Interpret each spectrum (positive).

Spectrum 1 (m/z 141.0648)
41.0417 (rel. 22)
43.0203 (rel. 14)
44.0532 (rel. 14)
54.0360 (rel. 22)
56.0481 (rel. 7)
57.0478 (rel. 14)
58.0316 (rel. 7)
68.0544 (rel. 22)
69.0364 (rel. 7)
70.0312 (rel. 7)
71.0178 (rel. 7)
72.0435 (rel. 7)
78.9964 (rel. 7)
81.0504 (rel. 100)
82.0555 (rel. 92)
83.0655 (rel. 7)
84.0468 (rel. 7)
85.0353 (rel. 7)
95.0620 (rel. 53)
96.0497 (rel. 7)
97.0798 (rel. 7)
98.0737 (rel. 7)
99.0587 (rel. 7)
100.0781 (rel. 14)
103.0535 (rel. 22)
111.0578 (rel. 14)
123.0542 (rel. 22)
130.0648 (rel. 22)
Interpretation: Best ion formula, uncertain: C6H9N2O2+. Some main peaks are unassigned, so the spectrum may be mixed. Retention 1.7 min.

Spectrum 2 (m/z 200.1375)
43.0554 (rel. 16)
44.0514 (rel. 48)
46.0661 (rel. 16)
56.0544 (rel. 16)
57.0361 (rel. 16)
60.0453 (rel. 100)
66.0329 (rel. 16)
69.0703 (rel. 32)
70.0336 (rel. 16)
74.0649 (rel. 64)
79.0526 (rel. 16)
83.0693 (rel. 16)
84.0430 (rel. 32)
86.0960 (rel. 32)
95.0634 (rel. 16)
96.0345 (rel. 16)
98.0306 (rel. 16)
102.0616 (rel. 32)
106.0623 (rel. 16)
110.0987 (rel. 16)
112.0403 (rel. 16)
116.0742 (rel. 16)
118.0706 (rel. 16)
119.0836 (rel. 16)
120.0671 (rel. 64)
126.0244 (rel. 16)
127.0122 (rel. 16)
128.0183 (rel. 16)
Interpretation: By mass alone: 86.0960 C5H12N+, 60.0453 C2H6NO+, 46.0661 C2H8N+, 44.0514 C2H6N+, 43.0554 C3H7+. Commonly read as 86.0960 (leucine or isoleucine immonium), though other structures fit. Formula: undetermined. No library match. Retention 1.7 min.

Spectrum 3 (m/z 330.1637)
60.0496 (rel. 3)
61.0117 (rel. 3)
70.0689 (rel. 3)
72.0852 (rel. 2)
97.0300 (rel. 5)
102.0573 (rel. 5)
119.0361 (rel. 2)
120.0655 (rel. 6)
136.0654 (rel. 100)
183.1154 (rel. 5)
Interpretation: By mass alone: 120.0655 C4H10NO3+. Ranked ion formulas (unconfirmed): C14H24N3O6+, score 0.11. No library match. Retention 1.7 min.

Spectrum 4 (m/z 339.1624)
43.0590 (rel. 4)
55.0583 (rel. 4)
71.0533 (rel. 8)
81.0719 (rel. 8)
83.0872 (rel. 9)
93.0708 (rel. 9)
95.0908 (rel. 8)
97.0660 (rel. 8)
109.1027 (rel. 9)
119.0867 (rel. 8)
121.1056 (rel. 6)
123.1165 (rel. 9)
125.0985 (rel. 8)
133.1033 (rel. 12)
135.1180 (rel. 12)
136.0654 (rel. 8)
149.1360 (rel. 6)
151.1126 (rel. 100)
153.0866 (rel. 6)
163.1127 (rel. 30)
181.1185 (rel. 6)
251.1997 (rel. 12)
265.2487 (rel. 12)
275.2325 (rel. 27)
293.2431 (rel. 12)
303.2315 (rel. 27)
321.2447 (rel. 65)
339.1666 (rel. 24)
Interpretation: The ion is C13H24N4NaO5+. This ion alone may not settle the call. Retention 1.7 min.

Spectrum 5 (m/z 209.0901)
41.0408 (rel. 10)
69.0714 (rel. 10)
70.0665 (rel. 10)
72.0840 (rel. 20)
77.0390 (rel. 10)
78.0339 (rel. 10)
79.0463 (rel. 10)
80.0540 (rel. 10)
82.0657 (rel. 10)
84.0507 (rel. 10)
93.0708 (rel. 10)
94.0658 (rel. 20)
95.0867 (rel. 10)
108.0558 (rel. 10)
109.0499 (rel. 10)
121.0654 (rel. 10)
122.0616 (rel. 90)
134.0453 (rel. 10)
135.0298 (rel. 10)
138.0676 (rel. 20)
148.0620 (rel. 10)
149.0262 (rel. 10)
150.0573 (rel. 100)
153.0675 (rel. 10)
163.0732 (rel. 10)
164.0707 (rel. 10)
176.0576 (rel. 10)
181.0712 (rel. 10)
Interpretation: Best ion formula, uncertain: C10H13N2O3+. This ion alone may not settle the call. Retention 1.7 min.
Assigned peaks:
164.0707: C9H10NO2+ (CH3NO lost)
153.0675: C7H9N2O2+ (C3H4O lost)
150.0573: C8H8NO2+ (C2H5NO lost)
122.0616: C7H8NO+ (C3H5NO2 lost)
121.0654: C8H9O+ (C2H4N2O2 lost)
95.0867: C7H11+
94.0658: C6H8N+
93.0708: C7H9+
82.0657: C5H8N+
78.0339: C5H4N+
77.0390: C6H5+
70.0665: C4H8N+
69.0714: C5H9+

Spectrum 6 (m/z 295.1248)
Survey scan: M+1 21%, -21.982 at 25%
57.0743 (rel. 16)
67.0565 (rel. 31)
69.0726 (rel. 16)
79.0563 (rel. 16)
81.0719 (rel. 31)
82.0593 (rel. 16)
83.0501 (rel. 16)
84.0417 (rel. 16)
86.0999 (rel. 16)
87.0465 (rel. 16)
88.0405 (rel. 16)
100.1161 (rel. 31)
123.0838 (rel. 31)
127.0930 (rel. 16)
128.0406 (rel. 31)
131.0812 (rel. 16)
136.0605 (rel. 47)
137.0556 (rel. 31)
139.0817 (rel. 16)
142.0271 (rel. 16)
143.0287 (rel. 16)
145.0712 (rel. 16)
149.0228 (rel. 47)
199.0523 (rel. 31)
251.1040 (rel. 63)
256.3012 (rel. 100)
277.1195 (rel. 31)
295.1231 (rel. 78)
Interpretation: Neutral losses: H2O to 277.1195. By mass alone: 131.0812 C5H11N2O2+, 88.0405 C3H6NO2+, 81.0719 C6H9+, 79.0563 C6H7+. Formula: undetermined. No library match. Retention 1.7 min.

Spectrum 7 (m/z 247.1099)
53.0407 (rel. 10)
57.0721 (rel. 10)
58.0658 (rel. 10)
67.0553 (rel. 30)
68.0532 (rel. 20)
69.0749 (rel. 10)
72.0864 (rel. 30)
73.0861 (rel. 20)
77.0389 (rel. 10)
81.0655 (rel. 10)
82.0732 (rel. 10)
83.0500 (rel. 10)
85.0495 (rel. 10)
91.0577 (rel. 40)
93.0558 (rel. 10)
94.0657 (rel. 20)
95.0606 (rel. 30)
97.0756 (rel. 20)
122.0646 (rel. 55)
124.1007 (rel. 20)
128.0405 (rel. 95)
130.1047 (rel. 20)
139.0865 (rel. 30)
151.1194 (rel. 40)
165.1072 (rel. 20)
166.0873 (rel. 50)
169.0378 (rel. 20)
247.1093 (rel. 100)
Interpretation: By mass alone: 67.0553 C5H7+, 58.0658 C3H8N+. Ranked ion formulas (unconfirmed): C10H19N2O3S+, score 0.31. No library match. Retention 1.7 min.

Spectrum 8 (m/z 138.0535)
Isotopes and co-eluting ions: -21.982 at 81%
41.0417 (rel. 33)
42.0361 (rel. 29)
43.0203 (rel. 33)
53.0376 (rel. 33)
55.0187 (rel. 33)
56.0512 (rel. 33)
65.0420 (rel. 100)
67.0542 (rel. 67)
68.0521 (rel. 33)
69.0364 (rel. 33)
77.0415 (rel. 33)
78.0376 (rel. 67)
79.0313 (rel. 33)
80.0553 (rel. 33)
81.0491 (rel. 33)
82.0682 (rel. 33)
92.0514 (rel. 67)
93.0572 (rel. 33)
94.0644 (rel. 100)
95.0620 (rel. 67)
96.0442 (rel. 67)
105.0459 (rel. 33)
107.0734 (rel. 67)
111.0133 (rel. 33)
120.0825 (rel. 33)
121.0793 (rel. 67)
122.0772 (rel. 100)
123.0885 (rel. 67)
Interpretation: Best ion formula, uncertain: C7H8NO2+. Some main peaks are unassigned, so the spectrum may be mixed. Retention 1.7 min.

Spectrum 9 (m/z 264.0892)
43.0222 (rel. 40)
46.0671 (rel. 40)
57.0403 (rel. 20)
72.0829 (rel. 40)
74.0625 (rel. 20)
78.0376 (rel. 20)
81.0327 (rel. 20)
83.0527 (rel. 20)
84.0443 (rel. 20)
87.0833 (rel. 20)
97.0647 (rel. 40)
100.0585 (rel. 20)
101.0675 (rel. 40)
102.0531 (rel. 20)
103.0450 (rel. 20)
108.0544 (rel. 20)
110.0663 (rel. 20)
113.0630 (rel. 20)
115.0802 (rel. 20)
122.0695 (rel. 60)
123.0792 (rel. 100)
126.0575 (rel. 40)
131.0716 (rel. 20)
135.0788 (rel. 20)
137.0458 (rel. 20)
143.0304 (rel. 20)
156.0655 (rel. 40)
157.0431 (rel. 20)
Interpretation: By mass alone: 126.0575 C6H8NO2+, 72.0829 C4H10N+, 46.0671 C2H8N+. Formula: undetermined. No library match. Retention 1.7 min.

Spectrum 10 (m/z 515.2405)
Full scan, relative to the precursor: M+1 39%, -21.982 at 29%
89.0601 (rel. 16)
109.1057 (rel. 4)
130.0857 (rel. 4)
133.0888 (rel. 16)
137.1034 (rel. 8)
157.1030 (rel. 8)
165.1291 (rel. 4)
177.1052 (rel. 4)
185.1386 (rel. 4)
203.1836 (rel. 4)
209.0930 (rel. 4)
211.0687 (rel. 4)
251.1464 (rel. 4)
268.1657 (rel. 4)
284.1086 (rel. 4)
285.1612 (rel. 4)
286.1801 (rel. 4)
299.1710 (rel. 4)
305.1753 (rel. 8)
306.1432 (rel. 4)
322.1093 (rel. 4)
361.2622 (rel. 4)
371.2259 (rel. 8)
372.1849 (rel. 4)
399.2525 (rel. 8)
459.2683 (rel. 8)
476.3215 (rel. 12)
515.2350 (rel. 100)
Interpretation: By mass alone: 157.1030 C12H13+, 89.0601 C4H9O2+. Commonly read as 89.0601 (polyethylene glycol unit), though other structures fit. Formula: undetermined. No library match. Retention 1.7 min.

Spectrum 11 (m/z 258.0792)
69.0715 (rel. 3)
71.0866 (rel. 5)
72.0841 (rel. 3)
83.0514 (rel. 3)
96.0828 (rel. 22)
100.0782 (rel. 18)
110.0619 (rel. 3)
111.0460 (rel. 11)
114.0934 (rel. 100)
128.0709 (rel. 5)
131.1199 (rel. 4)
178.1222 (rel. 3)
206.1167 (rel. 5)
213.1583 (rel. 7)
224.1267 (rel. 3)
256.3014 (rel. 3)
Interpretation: By mass alone: 114.0934 C6H12NO+, 96.0828 C6H10N+. Ranked ion formulas (unconfirmed): C11H16NO4S+, score 0.25. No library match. Retention 1.8 min.

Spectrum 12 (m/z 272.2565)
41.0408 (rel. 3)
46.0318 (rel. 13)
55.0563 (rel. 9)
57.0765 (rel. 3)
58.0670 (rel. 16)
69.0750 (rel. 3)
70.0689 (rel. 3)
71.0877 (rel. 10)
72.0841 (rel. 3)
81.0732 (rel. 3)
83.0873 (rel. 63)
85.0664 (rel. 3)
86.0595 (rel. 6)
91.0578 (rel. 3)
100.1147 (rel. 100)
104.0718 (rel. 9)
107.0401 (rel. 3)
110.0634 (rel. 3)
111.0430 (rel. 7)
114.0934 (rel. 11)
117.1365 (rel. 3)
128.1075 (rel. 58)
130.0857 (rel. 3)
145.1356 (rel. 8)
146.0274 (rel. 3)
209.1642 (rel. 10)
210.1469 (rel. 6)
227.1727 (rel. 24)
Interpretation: Likely formula C16H33NO2 ([M+H]+, ion C16H34NO2+). Retention 1.8 min.

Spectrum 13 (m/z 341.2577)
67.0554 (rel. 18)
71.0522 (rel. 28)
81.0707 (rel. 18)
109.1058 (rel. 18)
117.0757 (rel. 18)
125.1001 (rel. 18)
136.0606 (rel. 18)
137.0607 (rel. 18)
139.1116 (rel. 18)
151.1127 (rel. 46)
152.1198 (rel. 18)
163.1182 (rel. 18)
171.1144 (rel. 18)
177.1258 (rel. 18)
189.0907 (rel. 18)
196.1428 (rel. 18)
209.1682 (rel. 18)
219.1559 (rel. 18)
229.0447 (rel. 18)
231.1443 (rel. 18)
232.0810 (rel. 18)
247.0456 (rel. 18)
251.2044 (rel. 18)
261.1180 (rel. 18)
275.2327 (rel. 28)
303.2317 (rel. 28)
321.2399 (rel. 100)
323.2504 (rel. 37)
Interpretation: Best ion formula, uncertain: C20H35O4+. What was isolated is the M+2 isotope of that ion. Retention 1.8 min.

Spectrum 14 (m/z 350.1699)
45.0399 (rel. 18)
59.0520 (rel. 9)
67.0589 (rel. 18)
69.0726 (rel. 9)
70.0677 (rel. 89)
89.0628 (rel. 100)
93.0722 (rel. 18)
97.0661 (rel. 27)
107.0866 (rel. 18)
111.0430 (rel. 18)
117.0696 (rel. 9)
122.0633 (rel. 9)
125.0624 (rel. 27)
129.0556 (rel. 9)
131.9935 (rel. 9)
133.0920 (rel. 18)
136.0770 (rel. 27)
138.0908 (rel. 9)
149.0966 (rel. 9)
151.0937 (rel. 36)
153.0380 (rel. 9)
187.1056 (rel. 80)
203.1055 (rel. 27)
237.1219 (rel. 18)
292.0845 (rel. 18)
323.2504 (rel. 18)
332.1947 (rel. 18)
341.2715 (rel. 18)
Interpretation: By mass alone: 107.0866 C8H11+, 93.0722 C7H9+. Formula: undetermined. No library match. Retention 1.8 min.

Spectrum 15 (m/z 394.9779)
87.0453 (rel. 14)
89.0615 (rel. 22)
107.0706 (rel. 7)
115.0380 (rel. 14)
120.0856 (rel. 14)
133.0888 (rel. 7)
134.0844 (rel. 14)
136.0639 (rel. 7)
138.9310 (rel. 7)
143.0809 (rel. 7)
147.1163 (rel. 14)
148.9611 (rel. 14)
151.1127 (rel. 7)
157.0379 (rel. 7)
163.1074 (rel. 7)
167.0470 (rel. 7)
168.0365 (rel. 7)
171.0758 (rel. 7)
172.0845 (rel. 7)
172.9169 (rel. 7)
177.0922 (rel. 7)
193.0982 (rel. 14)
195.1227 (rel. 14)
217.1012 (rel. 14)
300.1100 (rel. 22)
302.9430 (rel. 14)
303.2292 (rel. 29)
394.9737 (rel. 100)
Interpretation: By mass alone: 107.0706 C4H11O3+, 89.0615 C4H9O2+, 87.0453 C4H7O2+. Commonly read as 89.0615 (polyethylene glycol unit), though other structures fit. Formula: undetermined. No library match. The spectrum may be mixed. Retention 1.8 min.

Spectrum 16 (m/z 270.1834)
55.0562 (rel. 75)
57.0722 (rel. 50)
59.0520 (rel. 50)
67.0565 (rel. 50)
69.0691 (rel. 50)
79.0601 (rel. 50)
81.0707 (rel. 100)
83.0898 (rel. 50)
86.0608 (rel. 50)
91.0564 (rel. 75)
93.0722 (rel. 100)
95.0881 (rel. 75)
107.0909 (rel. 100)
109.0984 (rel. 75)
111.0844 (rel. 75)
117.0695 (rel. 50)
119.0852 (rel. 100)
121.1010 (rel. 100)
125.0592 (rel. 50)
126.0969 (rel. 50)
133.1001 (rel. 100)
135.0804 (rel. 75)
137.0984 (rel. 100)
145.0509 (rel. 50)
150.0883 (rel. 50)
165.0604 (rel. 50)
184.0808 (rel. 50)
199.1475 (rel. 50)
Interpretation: By mass alone: 137.0984 C9H13O+, 93.0722 C7H9+, 86.0608 C4H8NO+, 81.0707 C6H9+, 69.0691 C5H9+, 55.0562 C4H7+. Formula: undetermined. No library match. Retention 1.8 min.

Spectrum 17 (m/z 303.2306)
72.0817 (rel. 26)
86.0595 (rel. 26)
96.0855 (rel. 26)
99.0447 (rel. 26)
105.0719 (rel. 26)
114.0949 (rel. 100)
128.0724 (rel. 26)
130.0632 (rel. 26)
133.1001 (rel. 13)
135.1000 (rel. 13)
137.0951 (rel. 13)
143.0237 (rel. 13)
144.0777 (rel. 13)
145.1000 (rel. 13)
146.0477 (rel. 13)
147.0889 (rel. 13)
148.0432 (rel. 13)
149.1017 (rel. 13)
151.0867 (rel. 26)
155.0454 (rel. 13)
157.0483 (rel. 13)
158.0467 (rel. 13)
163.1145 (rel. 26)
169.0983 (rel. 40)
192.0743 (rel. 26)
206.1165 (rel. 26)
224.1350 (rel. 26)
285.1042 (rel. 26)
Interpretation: Best ion formula, uncertain: C20H31O2+. This ion alone may not settle the call. Some main peaks are unassigned, so the spectrum may be mixed. Retention 1.8 min.

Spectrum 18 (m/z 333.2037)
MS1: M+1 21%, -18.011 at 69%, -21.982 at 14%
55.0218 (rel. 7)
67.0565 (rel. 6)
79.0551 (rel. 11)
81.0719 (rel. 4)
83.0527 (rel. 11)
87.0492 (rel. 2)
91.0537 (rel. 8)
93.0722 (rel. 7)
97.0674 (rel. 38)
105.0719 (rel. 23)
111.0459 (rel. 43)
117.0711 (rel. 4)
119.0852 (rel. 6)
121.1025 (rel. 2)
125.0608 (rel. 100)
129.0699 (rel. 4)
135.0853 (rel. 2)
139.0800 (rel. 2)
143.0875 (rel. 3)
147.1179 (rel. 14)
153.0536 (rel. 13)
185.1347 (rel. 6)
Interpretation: Likely formula C20H28O4 ([M+H]+, ion C20H29O4+). Retention 1.8 min.
Assigned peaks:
185.1347: C14H17+
147.1179: C11H15+
129.0699: C10H9+
125.0608: C7H9O2+
119.0852: C9H11+
111.0459: C6H7O2+
105.0719: C8H9+
93.0722: C7H9+
91.0537: C7H7+
79.0551: C6H7+

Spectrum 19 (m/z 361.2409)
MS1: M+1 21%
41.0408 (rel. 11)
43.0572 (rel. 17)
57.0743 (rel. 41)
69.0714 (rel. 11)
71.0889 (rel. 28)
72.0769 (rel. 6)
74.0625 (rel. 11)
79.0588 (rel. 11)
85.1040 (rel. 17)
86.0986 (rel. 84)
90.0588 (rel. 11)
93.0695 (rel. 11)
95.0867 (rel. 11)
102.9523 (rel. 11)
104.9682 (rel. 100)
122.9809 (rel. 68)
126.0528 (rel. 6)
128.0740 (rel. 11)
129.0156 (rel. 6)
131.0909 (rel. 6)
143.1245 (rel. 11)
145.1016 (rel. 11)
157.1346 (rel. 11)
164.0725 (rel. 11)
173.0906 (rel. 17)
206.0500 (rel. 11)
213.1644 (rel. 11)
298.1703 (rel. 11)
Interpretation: By mass alone: 95.0867 C7H11+, 86.0986 C5H12N+, 69.0714 C5H9+. Commonly read as 86.0986 (leucine or isoleucine immonium), though other structures fit. Formula: undetermined. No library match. Retention 1.8 min.

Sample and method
Species: Haliotis discus hannai
Mass spectrometer: ABI Sciex 5600 TripleTOF
Treatment: 31 °C acute heat for 3 hours
Acclimation: 30 °C for 62 days
Material: hepatopancreas
Method: positive ion mode, HILIC
This injection: heat exposure: group H exposure to 31°C for 3hours; chromatography: HILIC; Acquity UPLC BEH Amide (100 x 2.1mm, 1.7µm)
Title: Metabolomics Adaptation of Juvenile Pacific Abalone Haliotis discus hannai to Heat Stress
